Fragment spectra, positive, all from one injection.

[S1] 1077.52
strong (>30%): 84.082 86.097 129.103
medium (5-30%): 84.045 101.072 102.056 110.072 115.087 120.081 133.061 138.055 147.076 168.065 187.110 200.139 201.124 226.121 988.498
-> Low-mass fragments fit 147.076 C5H11N2O3+, 138.055 C7H8NO2+, 115.087 C5H11N2O+, 102.056 C4H8NO2+, 101.072 C4H9N2O+, 86.097 C5H12N+, 84.082 C5H10N+, 84.045 C4H6NO+. Possible markers: 86.097 (leucine or isoleucine immonium), 84.082 (lysine or pipecolate immonium), 84.045 (glutamate or glutamine fragment). Retention time: 458 s.

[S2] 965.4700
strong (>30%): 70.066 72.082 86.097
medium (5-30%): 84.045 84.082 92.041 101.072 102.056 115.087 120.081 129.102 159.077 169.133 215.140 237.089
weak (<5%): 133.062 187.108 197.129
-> Low-mass fragments fit 159.077 C6H11N2O3+, 115.087 C5H11N2O+, 102.056 C4H8NO2+, 101.072 C4H9N2O+, 86.097 C5H12N+, 84.082 C5H10N+, 84.045 C4H6NO+, 72.082 C4H10N+, 70.066 C4H8N+. Possible markers: 86.097 (leucine or isoleucine immonium), 84.082 (lysine or pipecolate immonium), 84.045 (glutamate or glutamine fragment). Retention time: 458 s.

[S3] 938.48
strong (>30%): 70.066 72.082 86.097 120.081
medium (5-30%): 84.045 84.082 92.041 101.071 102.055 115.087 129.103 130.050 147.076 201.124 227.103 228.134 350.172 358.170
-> Low-mass fragments fit 147.076 C5H11N2O3+, 130.050 C5H8NO3+, 115.087 C5H11N2O+, 102.055 C4H8NO2+, 101.071 C4H9N2O+, 86.097 C5H12N+, 84.082 C5H10N+, 84.045 C4H6NO+, 72.082 C4H10N+, 70.066 C4H8N+. Possible markers: 86.097 (leucine or isoleucine immonium), 84.082 (lysine or pipecolate immonium), 70.066 (proline immonium). Retention time: 458 s.

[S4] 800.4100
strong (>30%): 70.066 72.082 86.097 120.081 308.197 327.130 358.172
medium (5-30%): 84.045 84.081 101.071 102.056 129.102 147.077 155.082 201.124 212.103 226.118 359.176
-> Low-mass fragments fit 155.082 C7H11N2O2+, 147.077 C5H11N2O3+, 102.056 C4H8NO2+, 101.071 C4H9N2O+, 86.097 C5H12N+, 84.081 C5H10N+, 84.045 C4H6NO+, 72.082 C4H10N+, 70.066 C4H8N+. Possible markers: 86.097 (leucine or isoleucine immonium), 84.081 (lysine or pipecolate immonium), 84.045 (glutamate or glutamine fragment). Retention time: 461 s.

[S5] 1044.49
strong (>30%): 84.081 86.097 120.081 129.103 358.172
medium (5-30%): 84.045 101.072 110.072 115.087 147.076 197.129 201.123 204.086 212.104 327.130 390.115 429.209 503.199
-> Low-mass fragments fit 147.076 C5H11N2O3+, 115.087 C5H11N2O+, 101.072 C4H9N2O+, 86.097 C5H12N+, 84.081 C5H10N+, 84.045 C4H6NO+. Possible markers: 86.097 (leucine or isoleucine immonium), 84.081 (lysine or pipecolate immonium), 84.045 (glutamate or glutamine fragment). Retention time: 460 s.

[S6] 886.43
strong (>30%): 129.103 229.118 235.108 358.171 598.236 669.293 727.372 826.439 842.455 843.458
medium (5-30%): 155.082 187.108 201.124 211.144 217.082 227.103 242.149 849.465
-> Low-mass fragments fit 155.082 C7H11N2O2+. Retention time: 459 s.

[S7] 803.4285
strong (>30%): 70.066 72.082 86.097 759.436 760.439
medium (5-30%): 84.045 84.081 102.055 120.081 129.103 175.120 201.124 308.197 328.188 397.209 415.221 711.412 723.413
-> Low-mass fragments fit 102.055 C4H8NO2+, 86.097 C5H12N+, 84.081 C5H10N+, 84.045 C4H6NO+, 72.082 C4H10N+, 70.066 C4H8N+. Possible markers: 86.097 (leucine or isoleucine immonium), 84.081 (lysine or pipecolate immonium), 70.066 (proline immonium). Retention time: 461 s.

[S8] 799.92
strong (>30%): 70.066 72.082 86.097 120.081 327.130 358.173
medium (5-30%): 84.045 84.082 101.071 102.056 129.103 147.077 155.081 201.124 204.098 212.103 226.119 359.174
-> Low-mass fragments fit 147.077 C5H11N2O3+, 102.056 C4H8NO2+, 101.071 C4H9N2O+, 86.097 C5H12N+, 84.082 C5H10N+, 84.045 C4H6NO+, 72.082 C4H10N+, 70.066 C4H8N+. Possible markers: 86.097 (leucine or isoleucine immonium), 84.082 (lysine or pipecolate immonium), 84.045 (glutamate or glutamine fragment). Retention time: 461 s.

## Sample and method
Organism: Nostoc punctiforme
Instrument: Q Exactive
Preparation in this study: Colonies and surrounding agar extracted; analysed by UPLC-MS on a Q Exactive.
Genotype: pks2 knockout
Strain: ATCC 29133 (PCC 73102)
Study: Nostoc punctiforme ATCC 29133
MassIVE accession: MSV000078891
